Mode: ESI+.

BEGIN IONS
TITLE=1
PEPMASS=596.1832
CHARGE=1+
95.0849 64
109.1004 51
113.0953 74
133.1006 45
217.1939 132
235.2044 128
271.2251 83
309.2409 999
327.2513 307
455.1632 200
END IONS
Losses from the precursor: C2H8NO4P to 455.1632. Small ions: 113.0953 C7H13O+, 109.1004 C8H13+, 95.0849 C7H11+. Formula: undetermined. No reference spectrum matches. RT 7.9 min.

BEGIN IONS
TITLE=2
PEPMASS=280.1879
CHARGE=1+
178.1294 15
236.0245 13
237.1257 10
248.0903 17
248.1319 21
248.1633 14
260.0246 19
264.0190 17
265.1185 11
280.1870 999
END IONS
Tentative composition C14H27NNaO3+. This ion alone may not settle the call. RT 8.0 min.

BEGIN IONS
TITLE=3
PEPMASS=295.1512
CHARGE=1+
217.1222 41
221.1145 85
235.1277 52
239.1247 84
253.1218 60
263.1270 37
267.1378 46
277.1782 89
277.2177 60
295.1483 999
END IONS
Tentative composition C14H24NaO5+. This spectrum alone may not be enough to confirm it. RT 8.0 min.

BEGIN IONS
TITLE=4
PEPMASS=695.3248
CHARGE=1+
347.0935 43 C12H20NaO10+
365.1036 68 C12H22NaO11+
421.1301 42 C15H26NaO12+
533.2694 364 C27H42NaO9+
534.2729 134
534.3757 20
535.2750 24
695.3215 999 C33H52NaO14+ precursor
END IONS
Tentative composition C33H52NaO14+. RT 8.0 min.

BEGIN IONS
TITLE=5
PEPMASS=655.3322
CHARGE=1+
61.0279 323 C2H5O2+
85.0277 999 C4H5O2+
91.0383 808 C3H7O3+
97.0277 740 C5H5O2+
119.0848 440 C9H11+
127.0383 604 C6H7O3+
131.0847 365 C10H11+
133.1004 365 C10H13+
145.0486 444 C6H9O4+
331.2252 894 C21H31O3+
END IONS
Tentative composition C33H51O13+. RT 8.0 min.

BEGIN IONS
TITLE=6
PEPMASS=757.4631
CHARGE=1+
95.0486 27 C6H7O+
184.0716 27
661.4109 52
679.4276 240 C40H59N2O7+ (loss of C2H6O3)
697.4382 674 C40H61N2O8+ (loss of C2H4O2)
698.4320 34
739.4501 241 C42H63N2O9+ (loss of H2O)
757.4608 999 C42H65N2O10+ precursor
END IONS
C42H65N2O10+; most likely C42H64N2O10 as [M+H]+. No structure assigned. RT 8.0 min.
Ranked candidates for C42H64N2O10 [M+H]+: CNCCNCC1(O)C2OC(=O)C=C2C2C(CC3(O)C2(C)CCC2C3(O)CC3CC(C(C)C4CCCC4)CCC4C(O)CCC2(C=O)C34OC(C)=O)C1O (in silico): 5%; CNCCNCC1(O)C2OC(=O)C=C2C2C(CC3(OC(C)=O)C2(C)CCC2C3(O)CC3CC(C(C)C4CCCC4)CCC4C(O)CCC2(C=O)C34O)C1O (in silico): 3%; CNCCNCC1(O)C2OC(=O)C=C2C2C(CC3(O)C2(C)CCC2C3(O)CC3CC(C(C)C4CCCC4)CCC4C(OC(C)=O)CCC2(C=O)C34O)C1O (in silico): 3%; something else: 89%

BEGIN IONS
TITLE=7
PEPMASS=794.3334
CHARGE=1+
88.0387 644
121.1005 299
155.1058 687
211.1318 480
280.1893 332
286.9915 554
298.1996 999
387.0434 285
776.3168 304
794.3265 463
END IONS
Small ions: 155.1058 C9H15O2+, 121.1005 C9H13+, 88.0387 C3H6NO2+. Formula: undetermined. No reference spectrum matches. RT 8.1 min.

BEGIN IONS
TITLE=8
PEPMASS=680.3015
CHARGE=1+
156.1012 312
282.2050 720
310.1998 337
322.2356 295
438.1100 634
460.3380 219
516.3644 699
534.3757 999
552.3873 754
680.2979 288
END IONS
Small ions: 156.1012 C8H14NO2+. Formula: undetermined. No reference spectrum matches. RT 8.1 min.

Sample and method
Source given for the study: environmental samples
Instrument: LTQ Orbitrap Elite
This injection: material: seawater or river water; latitude and longitude as deposited: 32.63 N, 117.14 W; setting: surf zone; method: LC-MS/MS positive mode, LTQ Orbitrap Elite; extract: PPL solid-phase extraction
Study: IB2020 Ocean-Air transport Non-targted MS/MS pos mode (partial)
